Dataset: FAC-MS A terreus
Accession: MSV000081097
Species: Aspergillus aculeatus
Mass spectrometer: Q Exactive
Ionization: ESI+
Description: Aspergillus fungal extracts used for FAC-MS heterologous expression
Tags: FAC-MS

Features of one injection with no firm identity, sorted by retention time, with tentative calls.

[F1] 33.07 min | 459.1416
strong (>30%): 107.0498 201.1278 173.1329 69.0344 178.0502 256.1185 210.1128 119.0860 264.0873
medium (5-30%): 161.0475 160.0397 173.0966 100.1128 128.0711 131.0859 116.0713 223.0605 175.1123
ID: Small ions: 131.0859 C10H11+, 128.0711 C6H10NO2+, 119.0860 C9H11+, 116.0713 C5H10NO2+, 107.0498 C7H7O+, 100.1128 C6H14N+, 69.0344 C4H5O+. No formula scored well. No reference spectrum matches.

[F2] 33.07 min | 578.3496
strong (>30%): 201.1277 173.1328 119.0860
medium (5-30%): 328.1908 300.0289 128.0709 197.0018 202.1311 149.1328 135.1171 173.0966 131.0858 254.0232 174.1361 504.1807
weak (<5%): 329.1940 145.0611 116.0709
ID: Small ions: 131.0858 C10H11+, 128.0709 C6H10NO2+, 119.0860 C9H11+. No formula scored well. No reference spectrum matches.

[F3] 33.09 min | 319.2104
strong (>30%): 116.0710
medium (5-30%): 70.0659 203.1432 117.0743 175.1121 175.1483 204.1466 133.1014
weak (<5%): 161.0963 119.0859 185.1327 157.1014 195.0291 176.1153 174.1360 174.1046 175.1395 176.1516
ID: Ion formula probably C19H28NO3+. The selected precursor is its M+1 isotope peak. Estimated probability 0.79.

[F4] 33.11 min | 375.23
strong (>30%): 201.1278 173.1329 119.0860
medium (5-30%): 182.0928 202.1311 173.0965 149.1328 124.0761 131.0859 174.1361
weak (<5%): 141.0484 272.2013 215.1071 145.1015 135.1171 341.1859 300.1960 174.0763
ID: Small ions: 131.0859 C10H11+, 124.0761 C7H10NO+, 119.0860 C9H11+. No formula scored well. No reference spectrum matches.

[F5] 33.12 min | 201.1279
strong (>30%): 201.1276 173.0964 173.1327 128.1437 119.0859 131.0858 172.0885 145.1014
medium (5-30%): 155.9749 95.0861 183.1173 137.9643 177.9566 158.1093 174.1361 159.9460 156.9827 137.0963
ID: Small ions: 145.1014 C11H13+, 131.0858 C10H11+, 128.1437 C8H18N+, 119.0859 C9H11+, 95.0861 C7H11+. No formula scored well. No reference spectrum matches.

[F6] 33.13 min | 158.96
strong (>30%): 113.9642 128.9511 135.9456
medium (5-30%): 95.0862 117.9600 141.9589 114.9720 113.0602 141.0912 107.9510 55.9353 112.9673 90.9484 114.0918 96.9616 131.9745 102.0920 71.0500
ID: No formula scored well. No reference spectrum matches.

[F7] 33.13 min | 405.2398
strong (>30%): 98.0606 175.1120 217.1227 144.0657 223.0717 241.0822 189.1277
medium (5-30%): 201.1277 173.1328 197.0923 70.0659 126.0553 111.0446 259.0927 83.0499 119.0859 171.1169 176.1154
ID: Small ions: 171.1169 C13H15+, 144.0657 C6H10NO3+, 126.0553 C6H8NO2+, 119.0859 C9H11+, 111.0446 C6H7O2+, 98.0606 C5H8NO+, 83.0499 C5H7O+, 70.0659 C4H8N+. Possible markers: 70.0659 (proline immonium). No formula scored well. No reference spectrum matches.

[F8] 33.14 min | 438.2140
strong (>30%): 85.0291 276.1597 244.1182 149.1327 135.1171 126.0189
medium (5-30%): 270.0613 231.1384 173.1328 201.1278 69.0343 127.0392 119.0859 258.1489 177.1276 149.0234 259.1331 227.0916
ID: Small ions: 127.0392 C6H7O3+, 126.0189 C5H4NO3+, 119.0859 C9H11+, 85.0291 C4H5O2+, 69.0343 C4H5O+. No formula scored well. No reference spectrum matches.

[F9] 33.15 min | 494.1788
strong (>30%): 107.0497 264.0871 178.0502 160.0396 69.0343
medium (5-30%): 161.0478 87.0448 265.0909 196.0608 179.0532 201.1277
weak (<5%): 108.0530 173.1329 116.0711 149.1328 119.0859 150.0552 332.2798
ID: Small ions: 107.0497 C7H7O+, 87.0448 C4H7O2+, 69.0343 C4H5O+. No formula scored well. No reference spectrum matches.

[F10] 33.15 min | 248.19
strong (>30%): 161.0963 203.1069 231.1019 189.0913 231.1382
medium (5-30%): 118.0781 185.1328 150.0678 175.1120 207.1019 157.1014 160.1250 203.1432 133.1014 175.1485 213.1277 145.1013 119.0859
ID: No formula scored well. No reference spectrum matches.

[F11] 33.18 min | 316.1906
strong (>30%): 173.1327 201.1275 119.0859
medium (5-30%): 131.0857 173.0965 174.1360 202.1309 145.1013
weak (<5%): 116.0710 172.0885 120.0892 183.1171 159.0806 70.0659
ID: Small ions: 145.1013 C11H13+, 131.0857 C10H11+, 119.0859 C9H11+. No formula scored well. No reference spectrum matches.

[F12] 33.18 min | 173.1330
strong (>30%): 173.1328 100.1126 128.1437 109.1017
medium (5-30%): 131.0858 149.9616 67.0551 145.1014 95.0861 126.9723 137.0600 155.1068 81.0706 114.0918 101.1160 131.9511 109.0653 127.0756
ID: Small ions: 145.1014 C11H13+, 131.0858 C10H11+, 95.0861 C7H11+, 81.0706 C6H9+, 67.0551 C5H7+. No formula scored well. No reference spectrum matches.

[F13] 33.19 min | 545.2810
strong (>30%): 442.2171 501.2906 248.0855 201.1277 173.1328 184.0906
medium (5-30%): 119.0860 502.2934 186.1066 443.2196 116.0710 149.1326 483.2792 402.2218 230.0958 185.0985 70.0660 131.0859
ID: Small ions: 131.0859 C10H11+, 119.0860 C9H11+, 116.0710 C5H10NO2+, 70.0660 C4H8N+. No formula scored well. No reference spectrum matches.

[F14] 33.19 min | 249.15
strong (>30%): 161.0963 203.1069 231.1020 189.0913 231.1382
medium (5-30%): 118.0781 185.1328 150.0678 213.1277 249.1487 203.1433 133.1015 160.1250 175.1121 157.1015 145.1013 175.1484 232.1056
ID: Small ions: 157.1015 C12H13+, 145.1013 C11H13+, 133.1015 C10H13+. No formula scored well. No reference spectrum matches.

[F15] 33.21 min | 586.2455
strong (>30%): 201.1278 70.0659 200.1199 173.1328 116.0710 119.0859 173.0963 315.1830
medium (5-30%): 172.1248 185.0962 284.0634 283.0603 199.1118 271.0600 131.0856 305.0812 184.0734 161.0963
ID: Small ions: 131.0856 C10H11+, 119.0859 C9H11+, 116.0710 C5H10NO2+, 70.0659 C4H8N+. Possible markers: 70.0659 (proline immonium). No formula scored well. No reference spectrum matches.
